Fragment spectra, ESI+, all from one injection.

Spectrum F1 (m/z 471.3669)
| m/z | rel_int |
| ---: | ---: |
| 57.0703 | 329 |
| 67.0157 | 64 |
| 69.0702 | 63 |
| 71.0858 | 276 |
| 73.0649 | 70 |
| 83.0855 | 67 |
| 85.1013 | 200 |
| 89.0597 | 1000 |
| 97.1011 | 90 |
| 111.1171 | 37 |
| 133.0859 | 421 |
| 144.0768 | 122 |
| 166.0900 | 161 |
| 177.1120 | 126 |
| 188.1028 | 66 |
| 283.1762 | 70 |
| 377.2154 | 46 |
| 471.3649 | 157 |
Ion formula probably C25H52NaO6+. Another ion of the same compound would help confirm this. Estimated probability 0.69. tR 8.4 min.

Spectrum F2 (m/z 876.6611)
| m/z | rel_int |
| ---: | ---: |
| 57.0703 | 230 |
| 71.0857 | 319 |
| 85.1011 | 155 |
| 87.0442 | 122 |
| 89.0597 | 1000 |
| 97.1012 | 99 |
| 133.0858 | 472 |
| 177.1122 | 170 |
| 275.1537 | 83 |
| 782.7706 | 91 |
Assigned ions: 133.0858 C6H13O3+, 89.0597 C4H9O2+, 71.0857 C5H11+, 57.0703 C4H9+. [M+NH4]+ of C44H90O15; a weak lead is CCCCCCCCCCCCCCCCOCCOCCOCCOCCOCCOCCOCCOCCOCCOCCOCCOCCOCCOCCO or something close to it. Likely class: Organooxygen compounds. Estimated probability 0.58. tR 8.4 min.
Ranked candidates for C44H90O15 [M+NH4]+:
- CCCCCCCCCCCCCCCCOCCOCCOCCOCCOCCOCCOCCOCCOCCOCCOCCOCCOCCOCCO 0.58
- none of these 0.42

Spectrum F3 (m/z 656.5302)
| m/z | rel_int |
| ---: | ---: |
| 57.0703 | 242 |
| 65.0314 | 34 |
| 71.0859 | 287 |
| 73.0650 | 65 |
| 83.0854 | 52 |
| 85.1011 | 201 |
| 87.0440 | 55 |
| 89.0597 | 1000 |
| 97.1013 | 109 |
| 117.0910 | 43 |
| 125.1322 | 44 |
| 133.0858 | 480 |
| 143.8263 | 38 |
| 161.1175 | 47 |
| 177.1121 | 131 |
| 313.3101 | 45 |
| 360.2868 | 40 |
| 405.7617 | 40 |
[M+NH4]+ of C34H70O10; probably CCCCCCCCCCCCCCCCOCCOCCOCCOCCOCCOCCOCCOCCOCCO or a near isomer. Likely class: Organooxygen compounds. Estimated probability 0.71. tR 8.6 min.
Ranked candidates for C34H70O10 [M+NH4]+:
- CCCCCCCCCCCCCCCCOCCOCCOCCOCCOCCOCCOCCOCCOCCO 0.71
- none of these 0.29

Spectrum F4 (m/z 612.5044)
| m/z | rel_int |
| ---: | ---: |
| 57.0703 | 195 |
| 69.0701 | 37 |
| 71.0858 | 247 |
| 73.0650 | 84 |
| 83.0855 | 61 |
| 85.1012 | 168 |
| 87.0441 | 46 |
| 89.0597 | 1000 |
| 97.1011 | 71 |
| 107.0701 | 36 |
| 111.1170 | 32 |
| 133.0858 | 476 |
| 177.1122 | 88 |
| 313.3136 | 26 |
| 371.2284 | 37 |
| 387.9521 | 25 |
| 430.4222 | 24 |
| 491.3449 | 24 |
[M+NH4]+ of C32H66O9; a weak lead is CCCCCCCCCCCCOCCOCCOCCOCCOCCOCCOCCOCCOCCCC or something close to it. Estimated probability 0.64. tR 8.6 min.
Ranked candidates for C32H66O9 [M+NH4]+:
- CCCCCCCCCCCCOCCOCCOCCOCCOCCOCCOCCOCCOCCCC 0.64
- CCCCCCCCCCCCCCCCOCCOCCOCCOCCOCCOCCOCCOCCO 0.04
- none of these 0.32

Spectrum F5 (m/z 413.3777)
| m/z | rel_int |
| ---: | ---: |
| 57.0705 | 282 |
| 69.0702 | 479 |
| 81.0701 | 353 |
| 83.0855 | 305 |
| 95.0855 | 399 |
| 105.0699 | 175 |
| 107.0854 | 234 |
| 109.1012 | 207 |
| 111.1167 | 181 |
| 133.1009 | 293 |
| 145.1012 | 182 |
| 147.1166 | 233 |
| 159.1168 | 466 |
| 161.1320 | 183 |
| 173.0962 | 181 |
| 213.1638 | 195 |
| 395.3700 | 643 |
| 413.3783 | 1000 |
Assigned ions: 159.1168 C12H15+, 133.1009 C10H13+, 95.0855 C7H11+, 83.0855 C6H11+, 81.0701 C6H9+, 69.0702 C5H9+. Composition C29H49O+; not identified further. Likely class: Steroids and steroid derivatives. Estimated probability 1.00. tR 8.6 min.

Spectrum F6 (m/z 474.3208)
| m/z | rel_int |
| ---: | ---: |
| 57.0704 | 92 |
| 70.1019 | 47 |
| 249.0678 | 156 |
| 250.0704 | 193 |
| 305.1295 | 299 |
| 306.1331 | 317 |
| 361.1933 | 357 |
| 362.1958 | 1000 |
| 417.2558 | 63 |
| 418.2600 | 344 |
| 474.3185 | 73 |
Composition C29H46O3P+; not identified further. The selected precursor is its M+1 isotope peak. tR 9.1 min.

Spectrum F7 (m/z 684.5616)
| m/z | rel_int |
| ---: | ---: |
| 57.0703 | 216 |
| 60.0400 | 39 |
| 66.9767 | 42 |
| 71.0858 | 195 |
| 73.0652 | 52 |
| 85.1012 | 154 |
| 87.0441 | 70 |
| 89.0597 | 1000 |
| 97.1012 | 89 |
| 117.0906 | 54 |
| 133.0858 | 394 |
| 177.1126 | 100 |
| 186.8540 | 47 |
Fragments: 117.0906 C6H13O2+, 97.1012 C7H13+, 87.0441 C4H7O2+, 85.1012 C6H13+, 71.0858 C5H11+, 57.0703 C4H9+. [M+NH4]+ of C36H74O10; a weak lead is CCCCCCCCCCCCCCCCCCOCCOCCOCCOCCOCCOCCOCCOCCOCCO or something close to it. Likely class: Organooxygen compounds. Estimated probability 0.54. tR 9.2 min.
Ranked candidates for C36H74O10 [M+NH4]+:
- CCCCCCCCCCCCCCCCCCOCCOCCOCCOCCOCCOCCOCCOCCOCCO 0.54
- none of these 0.46

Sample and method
Source given for the study: environmental samples
MS platform: Q Exactive
Method: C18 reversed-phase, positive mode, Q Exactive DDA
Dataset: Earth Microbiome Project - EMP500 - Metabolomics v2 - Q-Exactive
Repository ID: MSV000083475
